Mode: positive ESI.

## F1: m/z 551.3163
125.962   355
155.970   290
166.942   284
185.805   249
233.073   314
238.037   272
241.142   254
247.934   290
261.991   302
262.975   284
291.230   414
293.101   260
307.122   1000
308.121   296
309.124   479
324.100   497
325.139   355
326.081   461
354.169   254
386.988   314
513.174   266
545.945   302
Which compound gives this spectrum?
Best ion formula, uncertain: C36H40N4Na+. Another ion of the same compound would help confirm this. Much of the strong signal is not assigned to this ion. tR 229 s.

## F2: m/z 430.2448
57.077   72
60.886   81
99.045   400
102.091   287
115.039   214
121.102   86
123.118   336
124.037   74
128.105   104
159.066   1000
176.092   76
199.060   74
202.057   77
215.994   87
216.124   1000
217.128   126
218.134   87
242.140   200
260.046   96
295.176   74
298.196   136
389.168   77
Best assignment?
Likely COC(=O)CCC(=O)OCCN1C(C)(C)CC(OC(=O)CCC(=O)OC)CC1(C)C (C21H35NO8, [M+H]+). Confidence 0.74. tR 206 s.
Candidates for C21H35NO8 [M+H]+, with the chance of each: COC(=O)CCC(=O)OCCN1C(C)(C)CC(OC(=O)CCC(=O)OC)CC1(C)C (0.74) | other (0.26)
Peak formulas, by exact mass: m/z 295.176 C13H27O7+ (C8H9NO lost) | m/z 242.140 C12H20NO4+ (C9H16O4 lost) | m/z 216.124 C10H18NO4+ | m/z 202.057 C4H12NO8+ | m/z 199.060 C9H11O5+ | m/z 176.092 C7H14NO4+ | m/z 159.066 C7H11O4+ from *CCOC(=O)CCC(=O)OC | m/z 128.105 C7H14NO+ | m/z 123.118 C9H15+ | m/z 121.102 C9H13+ | m/z 115.039 C5H7O3+ from *C(=O)CCC(=O)OC | m/z 102.091 C5H12NO+ | m/z 99.045 C5H7O2+

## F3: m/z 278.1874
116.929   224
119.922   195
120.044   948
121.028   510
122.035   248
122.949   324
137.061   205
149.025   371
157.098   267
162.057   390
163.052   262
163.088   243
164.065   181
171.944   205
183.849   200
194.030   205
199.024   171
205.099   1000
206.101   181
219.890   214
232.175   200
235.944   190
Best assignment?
Tentatively N-Acetylprocainamide, CCN(CC)CCNC(=O)c1ccc(NC(C)=O)cc1 (C15H23N3O2, [M+H]+). Much of the strong signal is not assigned to this ion. tR 165 s.

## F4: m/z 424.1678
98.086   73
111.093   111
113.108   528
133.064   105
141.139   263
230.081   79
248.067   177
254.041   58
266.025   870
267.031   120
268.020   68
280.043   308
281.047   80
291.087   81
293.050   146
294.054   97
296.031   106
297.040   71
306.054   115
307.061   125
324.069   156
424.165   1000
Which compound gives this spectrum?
C21H25F3N3OS+; most likely C21H24F3N3OS as [M+H]+. No structure assigned. Confidence 0.89. tR 220 s.
Candidates for C21H24F3N3OS [M+H]+, with the chance of each: CN1CCN(CCCN2c3ccccc3S(=O)c3ccc(C(F)(F)F)cc32)CC1 (0.23) | CN1CCN(CCCN2c3ccc(O)cc3Sc3ccc(C(F)(F)F)cc32)CC1 (0.07) | C[N+]1([O-])CCN(CCCN2c3ccccc3Sc3ccc(C(F)(F)F)cc32)CC1 (in silico) (0.03) | other (0.67)
Peak formulas, by exact mass: m/z 424.165 C21H25F3N3OS+ precursor | m/z 324.069 C16H13F3NOS+ (C5H12N2 lost) | m/z 306.054 C16H11F3NS+ (C5H14N2O lost) | m/z 296.031 C14H9F3NOS+ (C7H16N2 lost) | m/z 294.054 C15H11F3NS+ (C6H14N2O lost) | m/z 266.025 C13H7F3NS+ (C8H18N2O lost) | m/z 254.041 C12H10F2NOS+ (C9H15FN2 lost) | m/z 141.139 C8H17N2+ | m/z 133.064 C9H9O+ | m/z 113.108 C6H13N2+ | m/z 111.093 C6H11N2+

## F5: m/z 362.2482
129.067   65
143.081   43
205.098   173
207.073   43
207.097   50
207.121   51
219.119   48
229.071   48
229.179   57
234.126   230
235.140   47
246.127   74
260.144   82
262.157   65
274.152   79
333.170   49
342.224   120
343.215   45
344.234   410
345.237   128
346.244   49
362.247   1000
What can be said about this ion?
Tentatively Butaclamol, CC(C)(C)C1(O)CCN2CC3c4ccccc4CCc4cccc(c43)C2C1 (C25H31NO, [M+H]+). tR 254 s.

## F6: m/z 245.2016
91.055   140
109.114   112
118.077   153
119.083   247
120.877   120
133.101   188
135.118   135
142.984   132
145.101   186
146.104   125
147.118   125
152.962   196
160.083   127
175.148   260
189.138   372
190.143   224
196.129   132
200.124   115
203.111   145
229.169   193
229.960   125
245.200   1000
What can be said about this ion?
Tentatively Xylometazoline, Cc1cc(C(C)(C)C)cc(C)c1CC1=NCCN1 (C16H24N2, [M+H]+). tR 209 s.

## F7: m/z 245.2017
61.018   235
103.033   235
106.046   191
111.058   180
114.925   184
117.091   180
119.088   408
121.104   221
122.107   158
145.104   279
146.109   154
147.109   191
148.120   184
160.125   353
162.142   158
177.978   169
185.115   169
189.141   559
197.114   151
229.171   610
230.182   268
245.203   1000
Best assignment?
C16H24N2, seen as [M+H]+; assigned to Xylometazoline, Cc1cc(C(C)(C)C)cc(C)c1CC1=NCCN1. Much of the strong signal is not assigned to this ion. tR 208 s.

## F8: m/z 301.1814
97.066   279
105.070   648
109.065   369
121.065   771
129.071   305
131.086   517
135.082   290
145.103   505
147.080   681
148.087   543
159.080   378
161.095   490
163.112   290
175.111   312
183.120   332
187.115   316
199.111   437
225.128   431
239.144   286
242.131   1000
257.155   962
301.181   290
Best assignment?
C19H25O3+; most likely C19H24O3 as [M+H]+. No structure assigned. Confidence 0.84. tR 259 s.
Candidates for C19H24O3 [M+H]+, with the chance of each: Adrenosterone, CC12CC(=O)C3C(CC=C4CC(=O)CCC43C)C1CCC2=O (0.30) | CC1C=C2CC(=O)CCC2C2C(=O)CC3(C)C(=O)CCC3C12 (0.18) | CC12CC(=O)CC1C1CCC3=CC(=O)CCC3(C)C1C(=O)C2 (0.08) | CC12CCC(=O)C=C1CCC1C2=CC(O)C2(C)C(=O)CCC12 (0.03) | other (0.41)
Peak formulas, by exact mass: m/z 301.181 C19H25O3+ precursor | m/z 257.155 C17H21O2+ (C2H4O lost) | m/z 239.144 C17H19O+ (C2H6O2 lost) | m/z 225.128 C16H17O+ (C3H8O2 lost) | m/z 199.111 C14H15O+ (C5H10O2 lost) | m/z 175.111 C12H15O+ (C7H10O2 lost) | m/z 163.112 C11H15O+ (C8H10O2 lost) | m/z 161.095 C11H13O+ (C8H12O2 lost) | m/z 159.080 C11H11O+ (C8H14O2 lost) | m/z 147.080 C10H11O+ (C9H14O2 lost) | m/z 131.086 C10H11+ (C9H14O3 lost) | m/z 129.071 C10H9+ (C9H16O3 lost) | m/z 121.065 C8H9O+ (C11H16O2 lost) | m/z 109.065 C7H9O+ (C12H16O2 lost) | m/z 105.070 C8H9+ (C11H16O3 lost) | m/z 97.066 C6H9O+

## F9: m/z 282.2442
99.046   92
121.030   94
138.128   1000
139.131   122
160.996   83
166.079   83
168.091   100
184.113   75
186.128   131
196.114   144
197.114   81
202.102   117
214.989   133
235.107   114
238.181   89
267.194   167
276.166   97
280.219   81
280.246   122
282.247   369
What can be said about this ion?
Best ion formula, uncertain: C17H32NO2+. tR 243 s.

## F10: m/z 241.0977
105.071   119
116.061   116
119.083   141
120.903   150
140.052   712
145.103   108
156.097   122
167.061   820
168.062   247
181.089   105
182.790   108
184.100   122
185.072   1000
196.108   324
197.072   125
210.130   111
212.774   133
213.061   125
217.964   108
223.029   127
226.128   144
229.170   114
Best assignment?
C14H13N2O2+; most likely C14H12N2O2 as [M+H]+. No structure assigned. tR 240 s.

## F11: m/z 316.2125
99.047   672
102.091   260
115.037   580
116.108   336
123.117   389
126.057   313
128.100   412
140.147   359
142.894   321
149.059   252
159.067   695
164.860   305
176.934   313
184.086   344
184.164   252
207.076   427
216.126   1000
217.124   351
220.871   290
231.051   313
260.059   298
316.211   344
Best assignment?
Best ion formula, uncertain: C16H30NO5+. Much of the strong signal is not assigned to this ion. tR 171 s.

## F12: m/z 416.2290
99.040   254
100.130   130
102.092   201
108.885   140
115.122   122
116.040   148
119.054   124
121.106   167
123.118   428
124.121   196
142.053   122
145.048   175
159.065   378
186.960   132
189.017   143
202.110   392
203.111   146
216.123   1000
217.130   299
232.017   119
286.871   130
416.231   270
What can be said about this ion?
C20H34NO8+; most likely C20H33NO8 as [M+H]+. No structure assigned. This scan alone may not settle the call. Confidence 0.89. tR 189 s.
Candidates for C20H33NO8 [M+H]+, with the chance of each: COC(=O)CCC(=O)OCCN1C(C)(C)CC(OC(=O)CCC(=O)O)CC1(C)C (in silico) (0.14) | other (0.86)
Peak formulas, by exact mass: m/z 416.231 C20H34NO8+ precursor | m/z 216.123 C10H18NO4+ | m/z 159.065 C7H11O4+ | m/z 145.048 C6H9O4+ | m/z 123.118 C9H15+ | m/z 102.092 C5H12NO+

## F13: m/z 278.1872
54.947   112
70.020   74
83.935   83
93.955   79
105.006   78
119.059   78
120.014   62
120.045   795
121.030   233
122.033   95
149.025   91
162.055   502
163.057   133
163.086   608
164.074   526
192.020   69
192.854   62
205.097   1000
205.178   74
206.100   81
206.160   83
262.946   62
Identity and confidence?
Likely N-Acetylprocainamide, CCN(CC)CCNC(=O)c1ccc(NC(C)=O)cc1 (C15H23N3O2, [M+H]+). Confidence 0.89. tR 167 s.
Candidates for C15H23N3O2 [M+H]+, with the chance of each: N-Acetylprocainamide, CCN(CC)CCNC(=O)c1ccc(NC(C)=O)cc1 (0.89) | other (0.11)
Peak formulas, by exact mass: m/z 205.097 C11H13N2O2+ from *CCNC(=O)c1ccc(NC(C)=O)cc1 | m/z 163.086 C9H11N2O+ (C6H13NO lost) | m/z 162.055 C9H8NO2+ from *C(=O)c1ccc(NC(C)=O)cc1 | m/z 121.030 C7H5O2+ (C8H19N3 lost) | m/z 120.045 C7H6NO+ (C8H18N2O lost) | m/z 119.059 C7H7N2+ (C8H17NO2 lost)

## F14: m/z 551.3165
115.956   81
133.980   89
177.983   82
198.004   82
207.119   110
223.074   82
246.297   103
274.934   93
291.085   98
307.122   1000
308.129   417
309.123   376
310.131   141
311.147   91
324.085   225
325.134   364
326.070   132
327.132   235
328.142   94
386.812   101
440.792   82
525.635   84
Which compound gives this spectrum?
[2M+Na]+ of C18H20N2; a weak lead is mianserin, CN1CCN2c3ccccc3Cc3ccccc3C2C1 or something close to it. Another ion of the same compound would help confirm this. Confidence 0.58. tR 243 s.
Peak formulas, by exact mass: m/z 291.085 C19H12N2Na+ | m/z 207.119 C16H15+

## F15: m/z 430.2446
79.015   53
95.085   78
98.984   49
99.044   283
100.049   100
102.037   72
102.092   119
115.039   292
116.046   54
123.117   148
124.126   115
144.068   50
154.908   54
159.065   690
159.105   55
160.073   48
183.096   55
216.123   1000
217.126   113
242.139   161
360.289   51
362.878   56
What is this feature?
Likely COC(=O)CCC(=O)OCCN1C(C)(C)CC(OC(=O)CCC(=O)OC)CC1(C)C (C21H35NO8, [M+H]+). Confidence 0.75. tR 205 s.
Candidates for C21H35NO8 [M+H]+, with the chance of each: COC(=O)CCC(=O)OCCN1C(C)(C)CC(OC(=O)CCC(=O)OC)CC1(C)C (0.75) | other (0.25)
Peak formulas, by exact mass: m/z 242.139 C12H20NO4+ (C9H16O4 lost) | m/z 216.123 C10H18NO4+ | m/z 159.065 C7H11O4+ from *CCOC(=O)CCC(=O)OC | m/z 123.117 C9H15+ | m/z 115.039 C5H7O3+ from *C(=O)CCC(=O)OC | m/z 102.092 C5H12NO+ | m/z 99.044 C5H7O2+ | m/z 95.085 C7H11+

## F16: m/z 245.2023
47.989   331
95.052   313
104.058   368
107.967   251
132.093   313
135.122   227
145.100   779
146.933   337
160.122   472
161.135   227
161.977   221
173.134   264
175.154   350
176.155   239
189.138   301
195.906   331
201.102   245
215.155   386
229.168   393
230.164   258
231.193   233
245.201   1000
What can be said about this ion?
Tentatively Xylometazoline, Cc1cc(C(C)(C)C)cc(C)c1CC1=NCCN1 (C16H24N2, [M+H]+). Much of the strong signal is not assigned to this ion. tR 193 s.

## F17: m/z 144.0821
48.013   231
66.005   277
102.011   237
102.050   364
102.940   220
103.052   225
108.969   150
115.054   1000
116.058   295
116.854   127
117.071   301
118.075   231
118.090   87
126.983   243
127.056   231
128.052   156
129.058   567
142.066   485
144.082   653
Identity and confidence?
The ion is C10H10N+. tR 184 s.

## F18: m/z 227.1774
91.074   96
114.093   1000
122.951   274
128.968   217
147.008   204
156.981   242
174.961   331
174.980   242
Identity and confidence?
The ion is C12H23N2O2+. This scan alone may not settle the call. Much of the strong signal is not assigned to this ion. tR 151 s.

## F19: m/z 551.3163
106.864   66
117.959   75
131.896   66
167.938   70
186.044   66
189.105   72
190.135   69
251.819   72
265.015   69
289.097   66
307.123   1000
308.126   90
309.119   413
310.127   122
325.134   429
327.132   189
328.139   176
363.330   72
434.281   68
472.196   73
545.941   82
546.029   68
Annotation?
[2M+Na]+ of C18H20N2; a weak lead is mianserin, CN1CCN2c3ccccc3Cc3ccccc3C2C1 or something close to it. Another ion of the same compound would help confirm this. Confidence 0.59. tR 242 s.
Peak formulas, by exact mass: m/z 310.127 C19H17N3Na+ | m/z 190.135 C11H16N3+

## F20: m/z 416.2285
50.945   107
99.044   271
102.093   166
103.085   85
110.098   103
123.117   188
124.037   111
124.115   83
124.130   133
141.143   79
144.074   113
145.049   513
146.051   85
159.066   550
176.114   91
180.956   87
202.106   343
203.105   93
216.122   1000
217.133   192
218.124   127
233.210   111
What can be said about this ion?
C20H34NO8+; most likely C20H33NO8 as [M+H]+. No structure assigned. This scan alone may not settle the call. Confidence 0.90. tR 189 s.
Candidates for C20H33NO8 [M+H]+, with the chance of each: COC(=O)CCC(=O)OCCN1C(C)(C)CC(OC(=O)CCC(=O)O)CC1(C)C (in silico) (0.14) | other (0.86)
Peak formulas, by exact mass: m/z 233.210 C13H29O3+ (C7H5NO5 lost) | m/z 216.122 C10H18NO4+ | m/z 203.105 C13H15O2+ | m/z 202.106 C9H16NO4+ | m/z 159.066 C7H11O4+ | m/z 145.049 C6H9O4+ | m/z 123.117 C9H15+ | m/z 110.098 C7H12N+ | m/z 99.044 C5H7O2+

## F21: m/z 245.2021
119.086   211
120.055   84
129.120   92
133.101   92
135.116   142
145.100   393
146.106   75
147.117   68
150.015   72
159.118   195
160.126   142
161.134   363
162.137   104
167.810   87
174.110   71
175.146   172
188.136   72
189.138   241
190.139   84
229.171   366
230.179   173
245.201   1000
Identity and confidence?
Tentatively Xylometazoline, Cc1cc(C(C)(C)C)cc(C)c1CC1=NCCN1 (C16H24N2, [M+H]+). Class: Benzene and substituted derivatives. Confidence 0.61. tR 217 s.
Candidates for C16H24N2 [M+H]+, with the chance of each: Xylometazoline, Cc1cc(C(C)(C)C)cc(C)c1CC1=NCCN1 (0.61) | other (0.39)
Peak formulas, by exact mass: m/z 245.201 C16H25N2+ precursor | m/z 229.171 C15H21N2+ (CH4 lost) | m/z 189.138 C12H17N2+ (C4H8 lost) | m/z 161.134 C12H17+ (C4H8N2 lost) | m/z 159.118 C12H15+ (C4H10N2 lost) | m/z 147.117 C11H15+ (C5H10N2 lost) | m/z 145.100 C11H13+ (C5H12N2 lost) | m/z 135.116 C10H15+ (C6H10N2 lost) | m/z 133.101 C10H13+ (C6H12N2 lost) | m/z 119.086 C9H11+ (C7H14N2 lost)

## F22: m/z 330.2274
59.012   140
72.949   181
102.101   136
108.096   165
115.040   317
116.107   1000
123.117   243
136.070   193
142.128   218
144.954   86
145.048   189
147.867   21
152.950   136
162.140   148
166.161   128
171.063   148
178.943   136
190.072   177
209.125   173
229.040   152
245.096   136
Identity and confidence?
C17H32NO5+; most likely C17H31NO5 as [M+H]+. No structure assigned. This scan alone may not settle the call. Confidence 0.82. tR 188 s.
Peak formulas, by exact mass: m/z 190.072 C7H12NO5+ (C10H20 lost) | m/z 171.063 C8H11O4+ (C9H21NO lost) | m/z 145.048 C6H9O4+ (C11H23NO lost) | m/z 123.117 C9H15+ | m/z 116.107 C6H14NO+ | m/z 115.040 C5H7O3+ | m/z 59.012 C2H3O2+

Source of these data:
Mass spectrometer: maXis
Preparation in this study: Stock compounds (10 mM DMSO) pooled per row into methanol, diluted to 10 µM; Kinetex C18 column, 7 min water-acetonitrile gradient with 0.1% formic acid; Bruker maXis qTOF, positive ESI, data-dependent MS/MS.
Sample metadata: run type: standard; dose: 10 µM; extract: methanol
Project: NIH Pharmacologically Active Library
MassIVE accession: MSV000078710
